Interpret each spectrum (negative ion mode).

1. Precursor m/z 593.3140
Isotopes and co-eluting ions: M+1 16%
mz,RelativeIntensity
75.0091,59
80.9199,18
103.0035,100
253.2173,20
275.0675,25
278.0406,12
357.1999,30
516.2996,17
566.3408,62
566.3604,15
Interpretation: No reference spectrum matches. No formula scored well. Low-mass fragments fit 103.0035 C3H3O4-, 75.0091 C2H3O3-. RT 1.5 min. Collision energy 30.

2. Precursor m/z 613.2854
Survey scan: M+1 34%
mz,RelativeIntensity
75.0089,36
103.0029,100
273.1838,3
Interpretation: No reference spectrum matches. Tentative formulas, best first: C30H45O13-, score 0.67. If right, neutral C30H46O13, [M-H]-. Under C30H45O13-: fragment formulas: 103.0029 C3H3O4-, 75.0089 C2H3O3-. RT 1.5 min. Collision energy 30.

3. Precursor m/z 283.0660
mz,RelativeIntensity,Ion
45.0039,16,
45.0326,7,
61.9867,5,
65.9965,8,
75.0100,74,C2H3O3-
103.0029,100,C3H3O4-
210.0872,5,
Interpretation: Ion formula probably C13H15O5S-. This ion alone may not settle the call. Estimated probability 0.52. The spectrum may be mixed. RT 1.5 min. Collision energy 30.

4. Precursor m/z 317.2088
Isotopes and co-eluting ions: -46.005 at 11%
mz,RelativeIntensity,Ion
43.0187,76,C2H3O-
59.0142,30,C2H3O2-
61.9886,61,
75.0094,100,C2H3O3-
Interpretation: Ion formula probably C15H29N2O5-. Estimated probability 0.51. RT 1.6 min. Collision energy 30.

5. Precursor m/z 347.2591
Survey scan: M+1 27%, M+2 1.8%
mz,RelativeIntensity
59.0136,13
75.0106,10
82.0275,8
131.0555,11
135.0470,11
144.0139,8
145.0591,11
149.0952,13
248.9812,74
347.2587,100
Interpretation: Ion formula probably C22H35O3-. A better scan would help confirm this. Much of the strong signal is not assigned to this ion. RT 1.6 min. Collision energy 30.

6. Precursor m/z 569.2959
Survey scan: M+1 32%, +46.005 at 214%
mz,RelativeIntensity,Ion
161.0444,2,
175.1501,3,
229.1975,15,C17H25-
253.0929,100,C9H17O8-
273.1862,57,C18H25O2-
Interpretation: A weak lead: MGMG 18:5, C27H42O9, [M+CH3COO]-. Estimated probability 0.57. RT 1.6 min. Collision energy 30.

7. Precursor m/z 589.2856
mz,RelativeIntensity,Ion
75.0088,7,C2H3O3-
103.0034,10,C3H3O4-
148.0079,7,C4H6NO3S-
150.0031,11,
156.0648,28,C7H10NO3-
157.0684,11,
210.0425,5,
368.1195,6,C14H26NO6S2-
399.1446,30,C14H27N2O9S-
400.1482,100,C15H30NO7S2-
Interpretation: Ion formula probably C24H49N2O10S2-. This ion alone may not settle the call. Estimated probability 0.62. The spectrum may be mixed. RT 1.6 min. Collision energy 30.

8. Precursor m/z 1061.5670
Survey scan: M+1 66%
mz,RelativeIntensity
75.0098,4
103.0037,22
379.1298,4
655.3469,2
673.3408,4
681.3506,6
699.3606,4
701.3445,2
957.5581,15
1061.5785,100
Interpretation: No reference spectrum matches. No formula scored well. Low-mass fragments fit 103.0037 C3H3O4-, 75.0098 C2H3O3-. RT 1.6 min. Collision energy 30.

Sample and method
Instrument: ABI Sciex 6600 TripleTOF
Study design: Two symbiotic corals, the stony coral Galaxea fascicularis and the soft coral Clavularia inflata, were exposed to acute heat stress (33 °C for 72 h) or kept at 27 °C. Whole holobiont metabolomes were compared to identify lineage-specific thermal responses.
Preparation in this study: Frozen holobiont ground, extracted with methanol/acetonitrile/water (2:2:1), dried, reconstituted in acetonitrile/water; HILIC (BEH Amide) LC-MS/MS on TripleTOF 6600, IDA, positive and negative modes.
This injection: method: HILIC, negative mode; run type: pooled QC; material: Holobiont; chromatography: HILIC; ACQUITY UPLC BEH Amide (100 x 2.1mm,1.7um)
Title: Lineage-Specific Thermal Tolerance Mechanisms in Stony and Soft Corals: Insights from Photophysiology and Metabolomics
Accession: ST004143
